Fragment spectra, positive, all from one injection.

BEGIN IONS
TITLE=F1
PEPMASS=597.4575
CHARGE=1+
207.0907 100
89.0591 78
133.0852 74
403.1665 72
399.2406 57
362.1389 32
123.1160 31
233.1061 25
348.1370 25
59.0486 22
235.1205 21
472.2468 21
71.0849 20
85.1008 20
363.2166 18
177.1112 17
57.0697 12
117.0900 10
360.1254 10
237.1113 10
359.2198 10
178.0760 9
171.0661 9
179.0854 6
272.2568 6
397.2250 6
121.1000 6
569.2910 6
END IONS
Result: Best ion formula, uncertain: C31H65O10+. Retention time: 10.1 min.

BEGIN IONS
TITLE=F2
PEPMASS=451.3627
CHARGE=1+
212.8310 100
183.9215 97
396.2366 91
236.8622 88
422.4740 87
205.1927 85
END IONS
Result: Ion formula C24H51O7+; adduct and structure open. A better scan would help confirm this. Retention time: 10.1 min.

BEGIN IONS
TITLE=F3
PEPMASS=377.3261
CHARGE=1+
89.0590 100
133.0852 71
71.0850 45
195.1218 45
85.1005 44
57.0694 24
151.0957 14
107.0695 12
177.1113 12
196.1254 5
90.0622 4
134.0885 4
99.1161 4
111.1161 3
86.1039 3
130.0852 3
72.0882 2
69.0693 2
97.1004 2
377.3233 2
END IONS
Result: [M+H]+ of C21H44O5; a weak lead is 2-[2-[2-(2-tridecoxyethoxy)ethoxy]ethoxy]ethanol, CCCCCCCCCCCCCOCCOCCOCCOCCO or something close to it. Class: Organooxygen compounds. Estimated probability 0.58. Retention time: 10.1 min.
Possible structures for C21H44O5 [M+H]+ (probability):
- 2-[2-[2-(2-tridecoxyethoxy)ethoxy]ethoxy]ethanol, CCCCCCCCCCCCCOCCOCCOCCOCCO, p=58%
- other, p=42%
Assigned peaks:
- m/z 377.3233 precursor
- m/z 195.1218 C8H19O5+
- m/z 151.0957 C6H15O4+
- m/z 107.0695 C4H11O3+
- m/z 85.1005 C6H13+
- m/z 71.0850 C5H11+
- m/z 57.0694 C4H9+

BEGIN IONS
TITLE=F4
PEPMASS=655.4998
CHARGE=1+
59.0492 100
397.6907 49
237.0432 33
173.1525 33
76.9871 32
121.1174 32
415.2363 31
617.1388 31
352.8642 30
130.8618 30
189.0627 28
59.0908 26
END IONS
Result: Best ion formula, uncertain: C34H71O11+. A better scan would help confirm this. Retention time: 10.3 min.

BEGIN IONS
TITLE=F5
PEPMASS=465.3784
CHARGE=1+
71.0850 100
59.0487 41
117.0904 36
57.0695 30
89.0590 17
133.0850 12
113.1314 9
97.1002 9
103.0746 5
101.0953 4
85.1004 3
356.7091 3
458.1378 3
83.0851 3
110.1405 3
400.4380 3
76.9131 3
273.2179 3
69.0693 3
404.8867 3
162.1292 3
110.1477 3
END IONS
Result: Likely formula C25H52O7 ([M+H]+, ion C25H53O7+). Class: Organooxygen compounds. Estimated probability 0.88. Retention time: 10.3 min.
Assigned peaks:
- m/z 117.0904 C6H13O2+
- m/z 113.1314 C8H17+
- m/z 103.0746 C5H11O2+
- m/z 97.1002 C7H13+
- m/z 71.0850 C5H11+
- m/z 59.0487 C3H7O+
- m/z 57.0695 C4H9+

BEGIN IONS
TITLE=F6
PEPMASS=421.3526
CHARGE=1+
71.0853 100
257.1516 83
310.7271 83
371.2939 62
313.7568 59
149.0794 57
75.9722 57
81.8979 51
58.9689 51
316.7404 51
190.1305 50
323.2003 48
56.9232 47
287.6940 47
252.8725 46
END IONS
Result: Ion formula C23H49O6+; adduct and structure open. A better scan would help confirm this. Retention time: 10.3 min.

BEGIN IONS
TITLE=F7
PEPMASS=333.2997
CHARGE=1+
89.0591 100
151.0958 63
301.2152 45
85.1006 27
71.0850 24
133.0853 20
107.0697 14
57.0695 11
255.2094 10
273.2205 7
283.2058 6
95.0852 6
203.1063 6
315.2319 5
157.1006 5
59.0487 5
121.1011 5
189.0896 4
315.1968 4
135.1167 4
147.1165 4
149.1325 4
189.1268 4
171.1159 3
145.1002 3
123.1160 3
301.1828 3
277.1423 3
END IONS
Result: [M+H]+ of C19H40O4; a weak lead is 2-[2-(2-tridecoxyethoxy)ethoxy]ethanol, CCCCCCCCCCCCCOCCOCCOCCO or something close to it. Class: Organooxygen compounds. Estimated probability 0.51. Retention time: 10.5 min.
Possible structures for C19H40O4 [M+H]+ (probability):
- 2-[2-(2-tridecoxyethoxy)ethoxy]ethanol, CCCCCCCCCCCCCOCCOCCOCCO, p=27%
- other, p=73%
Assigned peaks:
- m/z 151.0958 C6H15O4+
- m/z 121.1011 C9H13+
- m/z 107.0697 C4H11O3+
- m/z 95.0852 C7H11+
- m/z 85.1006 C6H13+
- m/z 71.0850 C5H11+
- m/z 59.0487 C3H7O+
- m/z 57.0695 C4H9+

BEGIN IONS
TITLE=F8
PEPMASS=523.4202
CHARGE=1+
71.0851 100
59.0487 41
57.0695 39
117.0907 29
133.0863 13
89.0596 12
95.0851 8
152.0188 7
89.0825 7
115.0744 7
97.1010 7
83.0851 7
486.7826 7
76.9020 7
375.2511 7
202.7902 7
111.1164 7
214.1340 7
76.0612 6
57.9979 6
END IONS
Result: Likely formula C28H58O8 ([M+H]+, ion C28H59O8+). Class: Organooxygen compounds. Estimated probability 0.71. Retention time: 10.5 min.
Assigned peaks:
- m/z 117.0907 C6H13O2+
- m/z 115.0744 C6H11O2+
- m/z 111.1164 C8H15+
- m/z 97.1010 C7H13+
- m/z 95.0851 C7H11+
- m/z 83.0851 C6H11+
- m/z 71.0851 C5H11+
- m/z 59.0487 C3H7O+
- m/z 57.0695 C4H9+

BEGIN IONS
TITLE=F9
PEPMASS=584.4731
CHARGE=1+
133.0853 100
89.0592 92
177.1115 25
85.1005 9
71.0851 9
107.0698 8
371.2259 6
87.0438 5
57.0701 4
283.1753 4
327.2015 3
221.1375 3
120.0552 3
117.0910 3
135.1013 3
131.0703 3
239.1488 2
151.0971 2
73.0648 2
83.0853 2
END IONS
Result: [M+NH4]+ of C30H62O9; a weak lead is CCCCCCCCCCCCCCOCCOCCOCCOCCOCCOCCOCCOCCO or something close to it. Class: Organooxygen compounds. Estimated probability 0.63. Retention time: 10.6 min.
Possible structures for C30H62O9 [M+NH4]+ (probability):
- CCCCCCCCCCCCCCOCCOCCOCCOCCOCCOCCOCCOCCO, p=63%
- other, p=37%
Assigned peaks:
- m/z 371.2259 C16H35O9+
- m/z 177.1115 C8H17O4+
- m/z 133.0853 C6H13O3+
- m/z 107.0698 C4H11O3+
- m/z 89.0592 C4H9O2+
- m/z 87.0438 C4H7O2+
- m/z 85.1005 C6H13+
- m/z 71.0851 C5H11+
- m/z 57.0701 C4H9+

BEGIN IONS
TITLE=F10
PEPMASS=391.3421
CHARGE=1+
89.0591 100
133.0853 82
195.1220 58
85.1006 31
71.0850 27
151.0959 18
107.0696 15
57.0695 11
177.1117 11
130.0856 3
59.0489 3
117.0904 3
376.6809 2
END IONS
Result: [M+H]+ of C22H46O5; a weak lead is 2-[2-[2-(2-tetradecoxyethoxy)ethoxy]ethoxy]ethanol, CCCCCCCCCCCCCCOCCOCCOCCOCCO or something close to it. Class: Organooxygen compounds. Estimated probability 0.62. Retention time: 10.7 min.
Possible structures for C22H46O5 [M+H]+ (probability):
- 2-[2-[2-(2-tetradecoxyethoxy)ethoxy]ethoxy]ethanol, CCCCCCCCCCCCCCOCCOCCOCCOCCO, p=62%
- other, p=38%
Assigned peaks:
- m/z 195.1220 C8H19O5+
- m/z 151.0959 C6H15O4+
- m/z 107.0696 C4H11O3+
- m/z 85.1006 C6H13+
- m/z 71.0850 C5H11+
- m/z 57.0695 C4H9+

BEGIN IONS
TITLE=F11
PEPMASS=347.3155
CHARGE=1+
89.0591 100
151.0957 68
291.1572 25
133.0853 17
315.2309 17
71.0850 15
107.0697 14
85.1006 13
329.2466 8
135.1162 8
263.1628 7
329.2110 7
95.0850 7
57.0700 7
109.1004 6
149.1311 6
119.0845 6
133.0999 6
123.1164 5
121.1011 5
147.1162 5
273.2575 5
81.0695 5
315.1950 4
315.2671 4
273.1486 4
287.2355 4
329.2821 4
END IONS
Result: [M+H]+ of C20H42O4; a weak lead is 2-[2-(2-tetradecoxyethoxy)ethoxy]ethanol, CCCCCCCCCCCCCCOCCOCCOCCO or something close to it. Class: Organooxygen compounds. Estimated probability 0.65. Retention time: 10.7 min.
Possible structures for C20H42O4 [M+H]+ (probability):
- 2-[2-(2-tetradecoxyethoxy)ethoxy]ethanol, CCCCCCCCCCCCCCOCCOCCOCCO, p=65%
- other, p=35%
Assigned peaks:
- m/z 151.0957 C6H15O4+
- m/z 149.1311 C11H17+
- m/z 147.1162 C11H15+
- m/z 135.1162 C10H15+
- m/z 133.0999 C10H13+
- m/z 123.1164 C9H15+
- m/z 121.1011 C9H13+
- m/z 119.0845 C9H11+
- m/z 109.1004 C8H13+
- m/z 107.0697 C4H11O3+
- m/z 95.0850 C7H11+
- m/z 85.1006 C6H13+
- m/z 81.0695 C6H9+
- m/z 71.0850 C5H11+
- m/z 57.0700 C4H9+

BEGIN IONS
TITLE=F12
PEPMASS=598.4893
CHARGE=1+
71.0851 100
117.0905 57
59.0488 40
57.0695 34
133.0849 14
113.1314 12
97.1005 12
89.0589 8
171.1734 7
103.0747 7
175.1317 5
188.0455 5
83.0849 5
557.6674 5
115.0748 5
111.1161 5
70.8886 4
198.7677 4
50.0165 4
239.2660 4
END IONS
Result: Likely formula C31H64O9 ([M+NH4]+, ion C31H68NO9+). Class: Organooxygen compounds. Estimated probability 0.89. Retention time: 10.7 min.
Assigned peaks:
- m/z 175.1317 C9H19O3+
- m/z 171.1734 C11H23O+
- m/z 117.0905 C6H13O2+
- m/z 115.0748 C6H11O2+
- m/z 113.1314 C8H17+
- m/z 111.1161 C8H15+
- m/z 103.0747 C5H11O2+
- m/z 97.1005 C7H13+
- m/z 83.0849 C6H11+
- m/z 71.0851 C5H11+
- m/z 59.0488 C3H7O+
- m/z 57.0695 C4H9+

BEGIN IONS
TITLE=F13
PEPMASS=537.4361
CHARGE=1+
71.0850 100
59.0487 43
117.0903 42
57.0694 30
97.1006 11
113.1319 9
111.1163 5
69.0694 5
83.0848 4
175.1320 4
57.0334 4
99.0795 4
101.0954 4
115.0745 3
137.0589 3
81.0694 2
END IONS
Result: Best ion formula, uncertain: C29H61O8+. Class: Organooxygen compounds. Estimated probability 0.89. Retention time: 10.7 min.
Assigned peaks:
- m/z 175.1320 C9H19O3+
- m/z 117.0903 C6H13O2+
- m/z 113.1319 C8H17+
- m/z 111.1163 C8H15+
- m/z 99.0795 C6H11O+
- m/z 97.1006 C7H13+
- m/z 83.0848 C6H11+
- m/z 71.0850 C5H11+
- m/z 69.0694 C5H9+
- m/z 59.0487 C3H7O+
- m/z 57.0694 C4H9+
- m/z 57.0334 C3H5O+

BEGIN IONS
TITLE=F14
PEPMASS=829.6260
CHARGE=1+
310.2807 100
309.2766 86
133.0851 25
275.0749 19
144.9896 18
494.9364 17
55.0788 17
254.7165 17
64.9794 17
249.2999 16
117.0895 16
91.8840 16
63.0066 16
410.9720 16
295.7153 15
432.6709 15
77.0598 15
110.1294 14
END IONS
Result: Best ion formula, uncertain: C43H89O14+. Another ion of the same compound would help confirm this. Retention time: 10.8 min.

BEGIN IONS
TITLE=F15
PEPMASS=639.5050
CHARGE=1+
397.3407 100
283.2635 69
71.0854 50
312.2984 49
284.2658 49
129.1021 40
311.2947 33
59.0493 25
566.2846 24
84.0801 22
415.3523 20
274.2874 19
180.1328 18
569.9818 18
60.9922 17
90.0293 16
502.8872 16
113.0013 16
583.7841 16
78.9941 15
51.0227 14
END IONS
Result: By mass alone: 129.1021 C6H13N2O+, 84.0801 C5H10N+, 71.0854 C5H11+, 59.0493 C3H7O+, 51.0227 C4H3+. Commonly read as 84.0801 (lysine or pipecolate immonium), though other structures fit. Retention time: 10.9 min.

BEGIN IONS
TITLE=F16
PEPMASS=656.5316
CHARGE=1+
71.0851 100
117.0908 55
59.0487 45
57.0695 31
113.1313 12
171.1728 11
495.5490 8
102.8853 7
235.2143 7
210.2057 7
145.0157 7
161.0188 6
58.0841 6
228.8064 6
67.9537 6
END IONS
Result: Likely formula C34H70O10 ([M+NH4]+, ion C34H74NO10+). Class: Organooxygen compounds. Estimated probability 0.81. Retention time: 10.9 min.
Assigned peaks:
- m/z 171.1728 C11H23O+
- m/z 117.0908 C6H13O2+
- m/z 113.1313 C8H17+
- m/z 71.0851 C5H11+
- m/z 59.0487 C3H7O+
- m/z 57.0695 C4H9+

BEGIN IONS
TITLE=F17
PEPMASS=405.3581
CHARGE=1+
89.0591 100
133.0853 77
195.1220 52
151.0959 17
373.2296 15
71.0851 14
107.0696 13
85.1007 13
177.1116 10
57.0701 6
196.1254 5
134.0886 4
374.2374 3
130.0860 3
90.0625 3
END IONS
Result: [M+H]+ of C23H48O5; a weak lead is 2-[2-[2-(2-pentadecoxyethoxy)ethoxy]ethoxy]ethanol, CCCCCCCCCCCCCCCOCCOCCOCCOCCO or something close to it. Class: Organooxygen compounds. Estimated probability 0.68. Retention time: 10.9 min.
Possible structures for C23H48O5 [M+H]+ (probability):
- 2-[2-[2-(2-pentadecoxyethoxy)ethoxy]ethoxy]ethanol, CCCCCCCCCCCCCCCOCCOCCOCCOCCO, p=68%
- other, p=32%
Assigned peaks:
- m/z 195.1220 C8H19O5+
- m/z 151.0959 C6H15O4+
- m/z 107.0696 C4H11O3+
- m/z 85.1007 C6H13+
- m/z 71.0851 C5H11+
- m/z 57.0701 C4H9+

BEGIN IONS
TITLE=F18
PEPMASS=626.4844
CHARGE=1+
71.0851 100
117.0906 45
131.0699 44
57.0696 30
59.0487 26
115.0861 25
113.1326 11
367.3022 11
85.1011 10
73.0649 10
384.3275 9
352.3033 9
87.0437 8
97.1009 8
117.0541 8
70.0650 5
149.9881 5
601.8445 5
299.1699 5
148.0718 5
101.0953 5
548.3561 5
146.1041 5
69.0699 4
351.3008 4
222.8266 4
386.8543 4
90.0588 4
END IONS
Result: Likely formula C32H64O10 ([M+NH4]+, ion C32H68NO10+). Estimated probability 0.73. Retention time: 11.0 min.
Assigned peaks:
- m/z 299.1699 C12H27O8+
- m/z 131.0699 C6H11O3+
- m/z 117.0906 C6H13O2+
- m/z 117.0541 C5H9O3+
- m/z 113.1326 C8H17+
- m/z 101.0953 C6H13O+
- m/z 97.1009 C7H13+
- m/z 87.0437 C4H7O2+
- m/z 85.1011 C6H13+
- m/z 73.0649 C4H9O+
- m/z 71.0851 C5H11+
- m/z 69.0699 C5H9+
- m/z 59.0487 C3H7O+
- m/z 57.0696 C4H9+

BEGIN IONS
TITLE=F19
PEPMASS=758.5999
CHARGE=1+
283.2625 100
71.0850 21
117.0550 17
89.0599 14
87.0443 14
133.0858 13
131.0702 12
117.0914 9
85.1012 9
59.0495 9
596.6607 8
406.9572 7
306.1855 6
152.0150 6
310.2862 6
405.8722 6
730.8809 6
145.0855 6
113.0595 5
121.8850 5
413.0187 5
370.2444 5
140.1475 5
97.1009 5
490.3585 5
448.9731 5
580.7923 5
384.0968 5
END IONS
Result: Best ion formula, uncertain: C39H84NO12+. Estimated probability 0.66. Retention time: 11.0 min.
Assigned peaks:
- m/z 283.2625 C18H35O2+
- m/z 145.0855 C7H13O3+
- m/z 133.0858 C6H13O3+
- m/z 131.0702 C6H11O3+
- m/z 117.0914 C6H13O2+
- m/z 117.0550 C5H9O3+
- m/z 113.0595 C6H9O2+
- m/z 97.1009 C7H13+
- m/z 89.0599 C4H9O2+
- m/z 87.0443 C4H7O2+
- m/z 85.1012 C6H13+
- m/z 71.0850 C5H11+
- m/z 59.0495 C3H7O+

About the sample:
Source given for the study: environmental samples
Acquired on: LTQ Orbitrap Elite
This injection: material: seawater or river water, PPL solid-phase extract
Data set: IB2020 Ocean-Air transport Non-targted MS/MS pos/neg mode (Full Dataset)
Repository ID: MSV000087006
